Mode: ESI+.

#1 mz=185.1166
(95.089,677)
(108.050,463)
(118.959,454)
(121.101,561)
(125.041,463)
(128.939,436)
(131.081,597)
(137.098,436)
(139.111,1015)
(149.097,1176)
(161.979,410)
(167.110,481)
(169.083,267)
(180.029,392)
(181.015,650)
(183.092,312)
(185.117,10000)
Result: C10H17O3+; most likely C10H16O3 as [M+H]+. No structure assigned. Elutes at 175 s.

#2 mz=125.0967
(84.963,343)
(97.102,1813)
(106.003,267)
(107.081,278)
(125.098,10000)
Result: C8H13O+; most likely C8H12O as [M+H]+. No structure assigned. A better scan would help confirm this. Elutes at 186 s.
Structure candidates for C8H12O [M+H]+, most likely first: 0.23 2,2-dimethylcyclohex-3-en-1-one, CC1(C)C=CCCC1=O | 0.09 2,3,4-trimethylcyclopent-2-en-1-one, CC1=C(C)C(C)CC1=O | 0.06 2,5-dimethylcyclohex-2-en-1-one, CC1=CCC(C)CC1=O | 0.04 4-ethyl-4-methylcyclopent-2-en-1-one, CCC1(C)C=CC(=O)C1 | 0.58 none of these
Fragment ions: 97.102 C7H13+ (loss of CO) | 125.098 C8H13O+ precursor

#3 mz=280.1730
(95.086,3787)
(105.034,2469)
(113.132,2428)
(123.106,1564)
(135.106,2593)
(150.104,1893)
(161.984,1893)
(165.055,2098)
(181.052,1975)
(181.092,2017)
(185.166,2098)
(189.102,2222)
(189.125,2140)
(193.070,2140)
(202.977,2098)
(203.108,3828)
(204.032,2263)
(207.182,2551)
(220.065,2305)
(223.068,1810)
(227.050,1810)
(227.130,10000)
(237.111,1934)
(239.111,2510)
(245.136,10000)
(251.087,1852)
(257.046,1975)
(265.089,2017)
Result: Tentative composition C12H26NO6+. This ion alone may not settle the call. Elutes at 181 s.

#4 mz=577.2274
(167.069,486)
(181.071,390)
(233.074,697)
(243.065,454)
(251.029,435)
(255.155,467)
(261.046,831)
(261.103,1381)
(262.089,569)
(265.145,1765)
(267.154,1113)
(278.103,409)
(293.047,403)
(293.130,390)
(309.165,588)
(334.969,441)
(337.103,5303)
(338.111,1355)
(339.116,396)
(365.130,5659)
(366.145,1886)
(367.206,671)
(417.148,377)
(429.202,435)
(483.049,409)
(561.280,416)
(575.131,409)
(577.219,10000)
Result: Tentative formulas, best first: C27H37N4O8S+ (score 0.19, explains 94%). Elutes at 182 s.

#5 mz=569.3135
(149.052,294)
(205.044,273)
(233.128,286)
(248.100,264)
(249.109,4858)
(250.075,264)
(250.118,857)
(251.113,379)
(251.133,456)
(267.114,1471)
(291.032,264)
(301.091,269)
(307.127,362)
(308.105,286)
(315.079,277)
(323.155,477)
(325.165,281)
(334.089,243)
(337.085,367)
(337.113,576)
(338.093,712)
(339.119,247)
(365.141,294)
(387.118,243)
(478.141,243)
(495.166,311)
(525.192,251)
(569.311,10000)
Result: Tentatively dodecaethylene glycol, OCCOCCOCCOCCOCCOCCOCCOCCOCCOCCOCCOCCO (C24H50O13, [M+Na]+). Class: Organooxygen compounds. This ion alone may not settle the call. Elutes at 172 s.
Fragment ions: 337.113 C11H22NaO10+ | 365.141 C13H26NaO10+ | 569.311 C24H50NaO13+ precursor

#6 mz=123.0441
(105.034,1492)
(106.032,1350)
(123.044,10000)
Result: C7H7O2+; most likely C7H6O2 as [M+H]+. No structure assigned. Elutes at 172 s.
Fragment ions: 105.034 C7H5O+ (loss of H2O) | 123.044 C7H7O2+ precursor

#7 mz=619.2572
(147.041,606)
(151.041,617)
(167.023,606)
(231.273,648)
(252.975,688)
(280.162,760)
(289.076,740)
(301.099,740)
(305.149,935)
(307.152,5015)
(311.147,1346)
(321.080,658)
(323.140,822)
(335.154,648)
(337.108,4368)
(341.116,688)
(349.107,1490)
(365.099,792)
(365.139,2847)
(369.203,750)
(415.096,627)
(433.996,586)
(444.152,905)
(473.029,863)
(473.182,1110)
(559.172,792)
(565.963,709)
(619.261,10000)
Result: C26H44NaO15+; most likely C26H44O15 as [M+Na]+. No structure assigned. This ion alone may not settle the call. Elutes at 169 s.
Fragment ions: 147.041 C7H8NaO2+ | 289.076 C8H17O11+ | 349.107 C12H22NaO10+ | 365.139 C13H26NaO10+ | 369.203 C23H29O4+ | 619.261 C26H44NaO15+ precursor

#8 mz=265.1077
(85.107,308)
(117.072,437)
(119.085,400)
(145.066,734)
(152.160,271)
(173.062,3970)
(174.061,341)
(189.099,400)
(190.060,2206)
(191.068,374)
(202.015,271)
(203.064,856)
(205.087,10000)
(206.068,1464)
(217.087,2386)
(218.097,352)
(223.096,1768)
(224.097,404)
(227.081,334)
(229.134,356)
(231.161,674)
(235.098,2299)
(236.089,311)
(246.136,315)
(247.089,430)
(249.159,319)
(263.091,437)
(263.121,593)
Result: Composition C14H17O5+; not identified further. A better scan would help confirm this. Elutes at 184 s.
Fragment ions: 119.085 C9H11+ (loss of C5H6O5) | 145.066 C10H9O+ (loss of C4H8O4) | 205.087 C12H13O3+ (loss of C2H4O2) | 217.087 C13H13O3+ (loss of CH4O2) | 223.096 C12H15O4+ (loss of C2H2O) | 235.098 C13H15O4+ (loss of CH2O)

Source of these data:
Source given for the study: environmental samples
Mass spectrometer: maXis
Setting: temperate forest facility
Material: soil swab near human cadaver
Treatment: cadaver decomposition
Method: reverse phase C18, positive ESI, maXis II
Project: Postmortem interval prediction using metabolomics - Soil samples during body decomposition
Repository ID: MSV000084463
